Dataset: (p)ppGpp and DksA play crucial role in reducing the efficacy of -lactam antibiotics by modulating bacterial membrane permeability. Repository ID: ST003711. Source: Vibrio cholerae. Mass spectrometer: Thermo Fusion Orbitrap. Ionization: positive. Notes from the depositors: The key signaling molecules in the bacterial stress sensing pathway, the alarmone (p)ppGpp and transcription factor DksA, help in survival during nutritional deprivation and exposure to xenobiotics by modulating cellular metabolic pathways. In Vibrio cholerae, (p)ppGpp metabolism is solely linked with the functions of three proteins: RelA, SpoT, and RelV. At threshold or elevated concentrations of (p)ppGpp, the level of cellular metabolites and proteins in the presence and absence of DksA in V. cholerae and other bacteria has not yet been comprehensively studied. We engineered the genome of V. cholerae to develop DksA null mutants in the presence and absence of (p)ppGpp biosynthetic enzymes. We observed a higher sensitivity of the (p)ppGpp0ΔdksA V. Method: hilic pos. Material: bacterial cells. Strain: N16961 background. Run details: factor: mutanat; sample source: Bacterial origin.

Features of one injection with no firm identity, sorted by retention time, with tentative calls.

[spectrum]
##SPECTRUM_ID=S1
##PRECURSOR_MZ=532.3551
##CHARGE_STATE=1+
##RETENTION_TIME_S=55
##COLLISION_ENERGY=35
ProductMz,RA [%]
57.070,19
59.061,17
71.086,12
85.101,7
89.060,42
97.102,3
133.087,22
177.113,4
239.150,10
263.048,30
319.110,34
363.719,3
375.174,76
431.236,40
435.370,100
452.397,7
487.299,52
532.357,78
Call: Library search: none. No formula scored well. Mass differences fit C2H7N to 487.299.

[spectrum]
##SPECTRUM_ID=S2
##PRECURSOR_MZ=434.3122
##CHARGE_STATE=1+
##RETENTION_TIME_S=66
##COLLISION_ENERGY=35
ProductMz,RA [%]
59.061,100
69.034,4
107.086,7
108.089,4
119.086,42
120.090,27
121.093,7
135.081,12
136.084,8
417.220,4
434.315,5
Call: Tentative composition C23H40N5O3+. Another ion of the same compound would help confirm this.
Assigned peaks: 59.061 C2H7N2+; 107.086 C8H11+; 119.086 C9H11+; 135.081 C9H11O+; 434.315 C23H40N5O3+ (precursor)

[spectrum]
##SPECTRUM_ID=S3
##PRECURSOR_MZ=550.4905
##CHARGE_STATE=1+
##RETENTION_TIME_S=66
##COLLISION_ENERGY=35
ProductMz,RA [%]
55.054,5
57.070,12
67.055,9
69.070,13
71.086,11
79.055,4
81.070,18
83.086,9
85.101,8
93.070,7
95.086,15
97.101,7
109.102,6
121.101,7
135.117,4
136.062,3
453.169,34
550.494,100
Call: Composition C35H65O4+; not identified further. What was isolated is the M+1 isotope of that ion.

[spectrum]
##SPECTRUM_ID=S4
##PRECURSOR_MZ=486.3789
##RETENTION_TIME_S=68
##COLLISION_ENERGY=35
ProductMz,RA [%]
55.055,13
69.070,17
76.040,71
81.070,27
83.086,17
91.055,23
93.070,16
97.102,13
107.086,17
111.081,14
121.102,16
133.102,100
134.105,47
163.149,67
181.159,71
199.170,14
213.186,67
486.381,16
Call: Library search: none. Ranked ion formulas (unconfirmed): C27H52NO6+ 0.89. Assuming C27H52NO6+: assigned ions: 213.186 C13H25O2+, 199.170 C12H23O2+, 181.159 C12H21O+, 163.149 C12H19+, 133.102 C10H13+, 121.102 C9H13+, 111.081 C7H11O+, 107.086 C8H11+, 97.102 C7H13+, 93.070 C7H9+, 91.055 C7H7+, 83.086 C6H11+, 81.070 C6H9+, 76.040 C2H6NO2+, 69.070 C5H9+, 55.055 C4H7+.

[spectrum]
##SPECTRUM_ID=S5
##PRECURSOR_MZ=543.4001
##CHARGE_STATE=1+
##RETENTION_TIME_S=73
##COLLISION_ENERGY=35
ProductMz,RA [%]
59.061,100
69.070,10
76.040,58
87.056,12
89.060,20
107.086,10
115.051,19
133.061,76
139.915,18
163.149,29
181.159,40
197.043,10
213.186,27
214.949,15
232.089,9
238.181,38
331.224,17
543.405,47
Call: Ion C29H55N2O7+, likely [M+H]+ of C29H54N2O7; structure open. Likely class: Carboxylic acids and derivatives.
Assigned peaks: 59.061 C2H7N2+; 69.070 C5H9+; 76.040 C2H6NO2+; 87.056 C3H7N2O+; 107.086 C8H11+; 115.051 C4H7N2O2+; 133.061 C4H9N2O3+; 163.149 C12H19+; 181.159 C12H21O+; 213.186 C13H25O2+; 238.181 C14H24NO2+; 331.224 C16H31N2O5+; 543.405 C29H55N2O7+ (precursor)

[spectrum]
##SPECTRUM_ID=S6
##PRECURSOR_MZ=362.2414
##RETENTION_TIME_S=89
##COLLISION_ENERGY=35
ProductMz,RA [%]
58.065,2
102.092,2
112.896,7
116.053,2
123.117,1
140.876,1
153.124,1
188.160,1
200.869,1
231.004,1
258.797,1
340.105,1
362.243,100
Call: Composition C18H33N3NaO3+; not identified further. Another ion of the same compound would help confirm this.

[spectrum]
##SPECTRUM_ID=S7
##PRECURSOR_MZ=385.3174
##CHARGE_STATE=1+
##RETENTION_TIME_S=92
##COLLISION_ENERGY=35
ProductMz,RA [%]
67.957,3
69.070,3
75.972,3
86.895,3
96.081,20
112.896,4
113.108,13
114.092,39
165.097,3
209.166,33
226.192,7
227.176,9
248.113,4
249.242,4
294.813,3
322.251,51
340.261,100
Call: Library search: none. Ranked ion formulas (unconfirmed): C20H41N4O3+ 0.88. The first would be C20H40N4O3 as [M+H]+. Assuming C20H41N4O3+: fragments: 340.261 C18H34N3O3+, 322.251 C18H32N3O2+, 227.176 C12H23N2O2+, 226.192 C12H24N3O+, 209.166 C12H21N2O+, 114.092 C6H12NO+, 113.108 C6H13N2+, 96.081 C6H10N+. Mass differences fit C2H7N to 340.261.

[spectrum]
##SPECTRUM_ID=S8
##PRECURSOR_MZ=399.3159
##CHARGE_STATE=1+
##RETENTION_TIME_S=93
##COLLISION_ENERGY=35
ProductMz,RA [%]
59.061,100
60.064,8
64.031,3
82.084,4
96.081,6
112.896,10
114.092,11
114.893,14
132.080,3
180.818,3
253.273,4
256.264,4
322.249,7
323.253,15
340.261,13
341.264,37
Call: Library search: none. No formula scored well.

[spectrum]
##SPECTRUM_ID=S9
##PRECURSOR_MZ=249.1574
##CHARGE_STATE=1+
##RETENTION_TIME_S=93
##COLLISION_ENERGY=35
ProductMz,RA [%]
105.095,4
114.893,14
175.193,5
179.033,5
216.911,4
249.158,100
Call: Composition C12H22N2NaO2+; not identified further. Another ion of the same compound would help confirm this.

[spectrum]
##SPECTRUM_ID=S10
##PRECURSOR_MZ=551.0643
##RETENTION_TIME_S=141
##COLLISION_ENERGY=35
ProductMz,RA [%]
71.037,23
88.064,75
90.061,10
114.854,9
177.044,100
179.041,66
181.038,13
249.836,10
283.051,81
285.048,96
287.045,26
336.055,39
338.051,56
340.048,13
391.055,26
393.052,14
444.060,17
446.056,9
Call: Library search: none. Ranked ion formulas (unconfirmed): C26H14F3N4O5S+ 0.09.

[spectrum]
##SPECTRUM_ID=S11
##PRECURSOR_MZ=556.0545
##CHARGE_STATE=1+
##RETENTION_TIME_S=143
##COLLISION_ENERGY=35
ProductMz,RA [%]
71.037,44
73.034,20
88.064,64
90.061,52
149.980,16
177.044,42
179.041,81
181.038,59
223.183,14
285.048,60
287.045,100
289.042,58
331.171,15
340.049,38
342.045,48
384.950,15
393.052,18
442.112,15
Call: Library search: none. Ranked ion formulas (unconfirmed): C17H22N3O14S2+ 0.23.

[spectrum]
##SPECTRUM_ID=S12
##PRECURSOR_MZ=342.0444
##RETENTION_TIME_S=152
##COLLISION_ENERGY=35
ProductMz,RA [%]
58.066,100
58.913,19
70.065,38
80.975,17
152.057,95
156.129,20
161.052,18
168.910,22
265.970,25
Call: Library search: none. No formula scored well.

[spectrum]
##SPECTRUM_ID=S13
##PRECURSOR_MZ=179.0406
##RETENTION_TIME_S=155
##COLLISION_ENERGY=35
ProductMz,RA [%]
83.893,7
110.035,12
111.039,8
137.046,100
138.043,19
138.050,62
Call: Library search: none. No formula scored well.

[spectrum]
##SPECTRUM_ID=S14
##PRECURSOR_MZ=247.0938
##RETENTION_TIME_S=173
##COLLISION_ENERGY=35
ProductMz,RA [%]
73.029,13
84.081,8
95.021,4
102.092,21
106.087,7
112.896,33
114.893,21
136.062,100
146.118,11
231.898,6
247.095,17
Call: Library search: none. No formula scored well. The spectrum may be mixed.

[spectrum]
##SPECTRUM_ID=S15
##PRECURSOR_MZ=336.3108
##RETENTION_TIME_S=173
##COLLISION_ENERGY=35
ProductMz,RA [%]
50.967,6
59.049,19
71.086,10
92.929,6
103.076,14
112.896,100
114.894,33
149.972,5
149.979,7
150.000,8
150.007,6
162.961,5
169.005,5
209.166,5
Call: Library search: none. No formula scored well. The spectrum may be mixed.

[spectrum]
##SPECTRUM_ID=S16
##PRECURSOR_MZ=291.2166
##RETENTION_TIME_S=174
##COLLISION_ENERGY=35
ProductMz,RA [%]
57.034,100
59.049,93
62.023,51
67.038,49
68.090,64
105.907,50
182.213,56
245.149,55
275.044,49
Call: Tentative composition C15H31O5+. Much of the strong signal is not assigned to this ion.

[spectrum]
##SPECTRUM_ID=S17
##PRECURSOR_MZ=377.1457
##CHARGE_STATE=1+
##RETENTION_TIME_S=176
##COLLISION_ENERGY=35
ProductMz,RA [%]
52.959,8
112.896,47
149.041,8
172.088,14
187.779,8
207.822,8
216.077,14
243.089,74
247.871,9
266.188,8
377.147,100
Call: [M+H]+ of C17H20N4O6; best candidate, uncertain: Riboflavin, Cc1cc2nc3c(=O)[nH]c(=O)nc-3n(CC(O)C(O)C(O)CO)c2cc1C. Likely class: Pteridines and derivatives. A better scan would help confirm this.
Assigned peaks: 172.088 C10H10N3+; 216.077 C11H10N3O2+; 243.089 C12H11N4O2+; 377.147 C17H21N4O6+ (precursor)
Possible structures for C17H20N4O6 [M+H]+ (probability): 52% Riboflavin, Cc1cc2nc3c(=O)[nH]c(=O)nc-3n(CC(O)C(O)C(O)CO)c2cc1C; 9% Cc1ccc2c(nc3c(=O)[nH]c(=O)nc-3n2CC(O)C(O)C(O)CO)c1C; 39% something else

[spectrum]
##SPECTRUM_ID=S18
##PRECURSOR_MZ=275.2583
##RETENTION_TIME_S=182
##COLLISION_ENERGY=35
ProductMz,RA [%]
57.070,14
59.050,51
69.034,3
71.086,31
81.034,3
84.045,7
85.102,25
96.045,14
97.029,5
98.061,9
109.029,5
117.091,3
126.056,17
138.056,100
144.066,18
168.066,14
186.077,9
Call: Ion C16H35O3+, likely [M+H]+ of C16H34O3; structure open. Much of the strong signal is not assigned to this ion.

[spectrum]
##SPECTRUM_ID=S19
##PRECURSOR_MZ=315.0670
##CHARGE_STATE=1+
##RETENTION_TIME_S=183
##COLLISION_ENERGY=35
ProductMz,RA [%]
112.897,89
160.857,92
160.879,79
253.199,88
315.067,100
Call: Reads as inorganic or metal-containing ion.

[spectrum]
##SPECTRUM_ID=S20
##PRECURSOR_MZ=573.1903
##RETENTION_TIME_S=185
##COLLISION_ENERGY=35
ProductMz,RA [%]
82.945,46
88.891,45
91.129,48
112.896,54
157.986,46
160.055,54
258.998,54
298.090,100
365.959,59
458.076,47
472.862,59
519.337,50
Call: Tentative composition C22H34N2NaO14+. Another ion of the same compound would help confirm this. Much of the strong signal is not assigned to this ion.

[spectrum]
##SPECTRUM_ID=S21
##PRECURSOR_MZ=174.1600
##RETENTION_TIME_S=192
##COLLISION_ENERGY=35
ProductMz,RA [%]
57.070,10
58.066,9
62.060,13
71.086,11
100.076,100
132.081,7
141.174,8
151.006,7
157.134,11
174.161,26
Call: [M+H]+ of C8H19N3O; a weak lead is N-[3-(3-aminopropylamino)propyl]acetamide, CC(=O)NCCCNCCCN or something close to it.
Assigned peaks: 57.070 C4H9+; 58.066 C3H8N+; 62.060 C2H8NO+; 71.086 C5H11+; 100.076 C5H10NO+; 157.134 C8H17N2O+; 174.161 C8H20N3O+ (precursor)
Possible structures for C8H19N3O [M+H]+ (probability): 36% N-[3-(3-aminopropylamino)propyl]acetamide, CC(=O)NCCCNCCCN; 64% something else

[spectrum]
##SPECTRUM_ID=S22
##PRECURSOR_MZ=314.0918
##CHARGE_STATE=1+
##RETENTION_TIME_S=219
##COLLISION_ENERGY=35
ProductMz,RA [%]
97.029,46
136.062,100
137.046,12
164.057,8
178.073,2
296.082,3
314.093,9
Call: [M+H]+ of C11H15N5O4S, probably 5'-Deoxy-5'-(methylsulfinyl)adenosine, C[S+]([O-])CC1OC(n2cnc3c(N)ncnc32)C(O)C1O.
Assigned peaks: 97.029 C5H5O2+; 136.062 C5H6N5+ protonated adenine; 137.046 C5H5N4O+; 164.057 C6H6N5O+; 314.093 C11H16N5O4S+ (precursor)
Possible structures for C11H15N5O4S [M+H]+ (probability): 71% 5'-Deoxy-5'-(methylsulfinyl)adenosine, C[S+]([O-])CC1OC(n2cnc3c(N)ncnc32)C(O)C1O; 29% something else

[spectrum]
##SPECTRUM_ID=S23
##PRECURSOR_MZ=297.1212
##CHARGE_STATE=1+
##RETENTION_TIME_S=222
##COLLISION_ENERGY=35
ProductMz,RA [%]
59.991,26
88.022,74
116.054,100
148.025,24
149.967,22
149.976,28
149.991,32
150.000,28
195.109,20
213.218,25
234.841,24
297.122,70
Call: Composition C12H22KN2O4+; not identified further. Another ion of the same compound would help confirm this. Much of the strong signal is not assigned to this ion.

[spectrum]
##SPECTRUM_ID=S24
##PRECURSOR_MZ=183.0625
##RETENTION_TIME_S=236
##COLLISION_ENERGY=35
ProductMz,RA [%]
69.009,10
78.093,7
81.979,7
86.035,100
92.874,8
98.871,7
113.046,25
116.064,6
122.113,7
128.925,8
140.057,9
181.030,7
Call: Tentative composition C5H7N6O2+. The call may need more than this one scan.
Assigned peaks: 69.009 C2HN2O+

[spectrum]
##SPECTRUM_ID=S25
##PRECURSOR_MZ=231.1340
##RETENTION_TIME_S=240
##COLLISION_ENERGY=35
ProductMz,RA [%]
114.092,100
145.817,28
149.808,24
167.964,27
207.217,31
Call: Tentative composition C10H19N2O4+. Much of the strong signal is not assigned to this ion.
